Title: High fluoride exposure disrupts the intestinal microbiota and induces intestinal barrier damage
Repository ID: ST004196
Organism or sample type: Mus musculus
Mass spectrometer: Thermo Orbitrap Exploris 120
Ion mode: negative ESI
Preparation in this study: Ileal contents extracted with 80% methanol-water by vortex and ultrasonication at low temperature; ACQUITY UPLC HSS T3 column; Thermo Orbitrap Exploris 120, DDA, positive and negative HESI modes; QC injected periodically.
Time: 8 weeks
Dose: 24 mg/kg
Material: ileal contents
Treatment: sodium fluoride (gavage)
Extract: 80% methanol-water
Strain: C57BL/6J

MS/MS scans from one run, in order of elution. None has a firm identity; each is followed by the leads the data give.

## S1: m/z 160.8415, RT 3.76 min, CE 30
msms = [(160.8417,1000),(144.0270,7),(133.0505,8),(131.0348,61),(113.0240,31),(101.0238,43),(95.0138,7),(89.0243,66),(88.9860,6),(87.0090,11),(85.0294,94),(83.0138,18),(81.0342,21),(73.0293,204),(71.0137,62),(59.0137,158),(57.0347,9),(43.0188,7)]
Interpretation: No confident formula. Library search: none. The spectrum may be mixed.

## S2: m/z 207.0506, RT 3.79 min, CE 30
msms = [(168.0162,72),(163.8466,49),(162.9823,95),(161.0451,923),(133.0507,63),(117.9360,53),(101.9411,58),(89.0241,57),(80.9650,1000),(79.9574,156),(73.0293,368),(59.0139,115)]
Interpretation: The ion is C7H11O7-. Confidence 0.99.
Annotated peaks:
  59.0139 = C2H3O2- (loss of C5H8O5)
  73.0293 = C3H5O2- (loss of C4H6O5)
  89.0241 = C3H5O3- (loss of C4H6O4)
  133.0507 = C5H9O4- (loss of C2H2O3)
  161.0451 = C6H9O5- (loss of CH2O2)

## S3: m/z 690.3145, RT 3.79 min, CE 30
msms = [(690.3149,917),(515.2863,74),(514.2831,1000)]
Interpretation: Ion C32H52NO13S-, likely [M-H]- of C32H53NO13S; structure open. Likely class: Steroids and steroid derivatives. Confidence 0.82.
Ranked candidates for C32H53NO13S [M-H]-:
  10% CC(CCC(=O)NCCS(=O)(=O)O)C1CCC2C3C(O)CC4CC(OC5OC(C(=O)O)C(O)C(O)C5O)CCC4(C)C3CC(O)C12C (in silico)
  90% something else
Annotated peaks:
  514.2831 = C26H44NO7S- (loss of C6H8O6)
  690.3149 = precursor

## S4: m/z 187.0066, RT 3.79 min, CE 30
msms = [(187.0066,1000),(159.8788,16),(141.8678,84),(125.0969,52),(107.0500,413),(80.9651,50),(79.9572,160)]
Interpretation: [M-H]- of C7H8O4S, probably p-Cresol sulfate, Cc1ccc(OS(=O)(=O)O)cc1. Likely class: Organic sulfuric acids and derivatives. Confidence 0.72.
Ranked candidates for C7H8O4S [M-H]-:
  72% p-Cresol sulfate, Cc1ccc(OS(=O)(=O)O)cc1
  5% o-cresol sulfate, Cc1ccccc1OS(=O)(=O)O
  23% something else
Annotated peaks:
  80.9651 = HO3S- (loss of C7H6O)
  107.0500 = C7H7O- from *Oc1ccc(C)cc1
  187.0066 = precursor

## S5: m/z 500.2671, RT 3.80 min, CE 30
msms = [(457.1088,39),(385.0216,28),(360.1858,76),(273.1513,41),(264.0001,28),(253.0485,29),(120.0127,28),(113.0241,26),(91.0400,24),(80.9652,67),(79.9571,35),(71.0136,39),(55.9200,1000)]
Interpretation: Ion formula probably C25H42NO7S-. A better scan would help confirm this. Much of the strong signal is not assigned to this ion.

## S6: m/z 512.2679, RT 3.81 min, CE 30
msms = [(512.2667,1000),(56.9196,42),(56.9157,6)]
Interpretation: Ion formula probably C26H42NO7S-. This ion alone may not settle the call.

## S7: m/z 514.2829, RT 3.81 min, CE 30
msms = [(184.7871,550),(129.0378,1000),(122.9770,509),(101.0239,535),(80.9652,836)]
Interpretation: Ion formula probably C26H44NO7S-. Confidence 0.71.
Annotated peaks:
  80.9652 = HO3S-
  101.0239 = C4H5O3-
  129.0378 = C6H9OS-

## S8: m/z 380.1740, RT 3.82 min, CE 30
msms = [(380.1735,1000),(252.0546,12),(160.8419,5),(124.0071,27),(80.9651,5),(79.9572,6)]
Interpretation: Candidate ion formulas, none certain: C16H30NO7S-, score 0.75. Top candidate: [M-H]- of C16H31NO7S. If C16H30NO7S-: peaks explained: 252.0546 C8H14NO6S-, 124.0071 C2H6NO3S-, 80.9651 HO3S-. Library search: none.
